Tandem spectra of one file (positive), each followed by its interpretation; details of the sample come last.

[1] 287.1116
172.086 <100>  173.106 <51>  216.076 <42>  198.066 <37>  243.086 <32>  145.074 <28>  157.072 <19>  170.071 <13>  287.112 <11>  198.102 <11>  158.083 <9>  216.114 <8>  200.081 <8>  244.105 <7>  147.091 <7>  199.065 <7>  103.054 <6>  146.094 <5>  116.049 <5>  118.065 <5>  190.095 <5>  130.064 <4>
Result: Likely 10-(2-hydroxyethyl)-7,8-dimethylbenzo[g]pteridine-2,4-dione, Cc1cc2nc3c(=O)[nH]c(=O)nc-3n(CCO)c2cc1C (C14H14N4O3, [M+H]+). Observed at 204 s.
Structure candidates for C14H14N4O3 [M+H]+, most likely first: 10-(2-hydroxyethyl)-7,8-dimethylbenzo[g]pteridine-2,4-dione, Cc1cc2nc3c(=O)[nH]c(=O)nc-3n(CCO)c2cc1C, p=0.76; none of these, p=0.24
Peaks: 287.112: C14H15N4O3+ (precursor); 243.086: C12H11N4O2+ (loss of C2H4O); 216.076: C11H10N3O2+ (loss of C3H5NO); 200.081: C11H10N3O+ (loss of C3H5NO2); 198.102: C12H12N3+ (loss of C2H3NO3); 198.066: C11H8N3O+ (loss of C3H7NO2); 173.106: C11H13N2+ (loss of C3H2N2O3); 172.086: C10H10N3+ (loss of C4H5NO3); 170.071: C10H8N3+ (loss of C4H7NO3); 157.072: C5H9N4O2+ (loss of C9H6O); 147.091: C9H11N2+ (loss of C5H4N2O3); 145.074: C9H9N2+ (loss of C5H6N2O3); 130.064: C9H8N+ (loss of C5H7N3O3); 118.065: C8H8N+ (loss of C6H7N3O3); 116.049: C8H6N+ (loss of C6H9N3O3); 103.054: C8H7+ (loss of C6H8N4O3)

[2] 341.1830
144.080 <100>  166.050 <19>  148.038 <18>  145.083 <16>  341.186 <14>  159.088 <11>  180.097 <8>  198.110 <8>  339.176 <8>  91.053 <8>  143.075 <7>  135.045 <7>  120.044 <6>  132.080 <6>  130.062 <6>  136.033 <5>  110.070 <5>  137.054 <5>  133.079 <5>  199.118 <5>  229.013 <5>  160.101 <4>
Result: Tentatively Yohimbic Acid, O=C(O)C1C(O)CCC2CN3CCc4c([nH]c5ccccc45)C3CC21 or a related isomer (C20H24N2O3, [M+H]+). Class: Indoles and derivatives. Observed at 208 s.
Structure candidates for C20H24N2O3 [M+H]+, most likely first: Yohimbic Acid, O=C(O)C1C(O)CCC2CN3CCc4c([nH]c5ccccc45)C3CC21, p=0.38; O=C(O)C1CCCC2CN3CCc4c([nH]c5ccccc45)C3C(O)C21, p=0.04; none of these, p=0.58
Peaks: 341.186: C20H25N2O3+ (precursor); 166.050: C8H8NO3+ (loss of C12H17N); 148.038: C8H6NO2+ (loss of C12H19NO); 144.080: C10H10N+ (loss of C10H15NO3); 132.080: C9H10N+; 120.044: C7H6NO+; 91.053: C7H7+

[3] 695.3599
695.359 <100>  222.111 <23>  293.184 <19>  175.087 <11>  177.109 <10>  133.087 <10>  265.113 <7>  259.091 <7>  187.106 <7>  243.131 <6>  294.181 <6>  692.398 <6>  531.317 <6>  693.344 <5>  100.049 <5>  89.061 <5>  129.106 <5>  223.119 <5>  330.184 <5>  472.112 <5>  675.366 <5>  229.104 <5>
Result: Likely formula C37H50N4O9 ([M+H]+, ion C37H51N4O9+). This scan alone may not settle the call. Observed at 214 s.
Structure candidates for C37H50N4O9 [M+H]+, most likely first: O=C(CCc1ccc(O)c(O)c1)NCCCNCCCCN(CCCNC(=O)CCc1ccc(O)c(O)c1)C(=O)CCc1ccc(O)c(O)c1 (in silico), p=0.08; NCCCN(CCCCN(CCCNC(=O)CCc1ccc(O)c(O)c1)C(=O)CCc1ccc(O)c(O)c1)C(=O)CCc1ccc(O)c(O)c1, p=0.03; none of these, p=0.89
Peaks: 695.359: C37H51N4O9+ (precursor); 294.181: C15H24N3O3+; 293.184: C16H25N2O3+; 265.113: C8H17N4O6+; 259.091: C10H15N2O6+; 229.104: C9H15N3O4+•; 223.119: C10H15N4O2+; 222.111: C12H16NO3+; 187.106: C8H15N2O3+; 175.087: C10H11N2O+; 100.049: C3H6N3O+

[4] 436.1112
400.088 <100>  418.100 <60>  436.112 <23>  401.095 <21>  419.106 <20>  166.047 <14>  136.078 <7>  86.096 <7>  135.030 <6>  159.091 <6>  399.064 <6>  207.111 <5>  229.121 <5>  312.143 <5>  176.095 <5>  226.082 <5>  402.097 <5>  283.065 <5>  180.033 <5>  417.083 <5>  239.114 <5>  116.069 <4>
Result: Precursor loses H2O to 418.100. Fragments with one fitting formula: 86.096 C5H12N+. Observed at 223 s.

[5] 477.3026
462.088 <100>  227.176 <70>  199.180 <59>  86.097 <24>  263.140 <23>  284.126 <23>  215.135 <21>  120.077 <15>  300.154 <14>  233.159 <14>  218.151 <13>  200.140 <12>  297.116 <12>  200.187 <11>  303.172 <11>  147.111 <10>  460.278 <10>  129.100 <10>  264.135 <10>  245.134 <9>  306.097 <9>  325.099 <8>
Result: Precursor loses NH3 to 460.278. Fragments with one fitting formula: 147.111 C6H15N2O2+, 86.097 C5H12N+. Observed at 230 s.

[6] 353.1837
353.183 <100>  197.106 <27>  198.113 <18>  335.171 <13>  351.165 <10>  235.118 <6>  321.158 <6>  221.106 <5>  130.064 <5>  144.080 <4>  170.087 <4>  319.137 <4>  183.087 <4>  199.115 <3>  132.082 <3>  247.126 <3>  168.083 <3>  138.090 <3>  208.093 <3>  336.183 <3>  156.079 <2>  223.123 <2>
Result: Tentatively COC(=O)C1C(O)CCC2CN3CCc4c([nH]c5ccccc45)C3=CC21 (C21H24N2O3, [M+H]+). Observed at 235 s.
Structure candidates for C21H24N2O3 [M+H]+, most likely first: COC(=O)C1C(O)CCC2CN3CCc4c([nH]c5ccccc45)C3=CC21, p=0.60; none of these, p=0.40
Peaks: 353.183: C21H25N2O3+ (precursor); 321.158: C20H21N2O2+ (loss of CH4O); 235.118: C13H17NO3+•; 223.123: C15H15N2+ (loss of C6H10O3); 221.106: C15H13N2+ (loss of C6H12O3); 198.113: C10H16NO3+ (loss of C11H9N); 197.106: C13H13N2+ (loss of C8H12O3); 183.087: C9H13NO3+•; 156.079: C11H10N+ (loss of C10H15NO3); 144.080: C10H10N+; 138.090: C8H12NO+; 130.064: C9H8N+

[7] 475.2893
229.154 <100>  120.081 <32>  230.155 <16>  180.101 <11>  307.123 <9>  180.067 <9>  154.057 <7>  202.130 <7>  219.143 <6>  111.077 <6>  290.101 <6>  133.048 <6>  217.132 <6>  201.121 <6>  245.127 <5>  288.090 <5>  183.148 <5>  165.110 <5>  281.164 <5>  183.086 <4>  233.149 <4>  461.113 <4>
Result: Likely formula C25H38N4O5 ([M+H]+, ion C25H39N4O5+). This scan alone may not settle the call. Observed at 237 s.
Structure candidates for C25H38N4O5 [M+H]+, most likely first: CCC(C)C(NC(=O)C1CCCN1C(=O)C(Cc1ccccc1)NC(=O)C(N)C(C)C)C(=O)O (in silico), p=0.11; CC(C)CC(NC(=O)C1CCCN1C(=O)C(Cc1ccccc1)NC(=O)C(N)C(C)C)C(=O)O (in silico), p=0.04; none of these, p=0.85
Peaks: 290.101: C15H16NO5+ (loss of C10H23N3); 281.164: C18H21N2O+ (loss of C7H18N2O4); 245.127: C14H17N2O2+; 233.149: C10H21N2O4+; 229.154: C11H21N2O3+; 219.143: C8H19N4O3+; 217.132: C13H17N2O+; 201.121: C9H17N2O3+; 183.148: C10H19N2O+; 183.086: C7H11N4O2+; 180.101: C10H14NO2+; 165.110: C7H17O4+; 133.048: C5H9O4+; 120.081: C8H10N+

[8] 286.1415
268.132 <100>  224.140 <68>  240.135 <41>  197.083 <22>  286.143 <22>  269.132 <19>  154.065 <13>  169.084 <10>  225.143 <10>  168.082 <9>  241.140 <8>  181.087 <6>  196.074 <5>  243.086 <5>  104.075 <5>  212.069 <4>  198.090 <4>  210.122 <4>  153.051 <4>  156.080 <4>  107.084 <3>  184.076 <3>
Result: Likely formula C17H19NO3 ([M+H]+, ion C17H20NO3+). Observed at 237 s.

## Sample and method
The study covers: Homo sapiens, Bacteria
MS platform: Orbitrap Fusion
Preparation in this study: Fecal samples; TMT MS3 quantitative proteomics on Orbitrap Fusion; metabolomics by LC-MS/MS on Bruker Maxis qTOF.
Project: UC Severity Multiomics MSV000082094
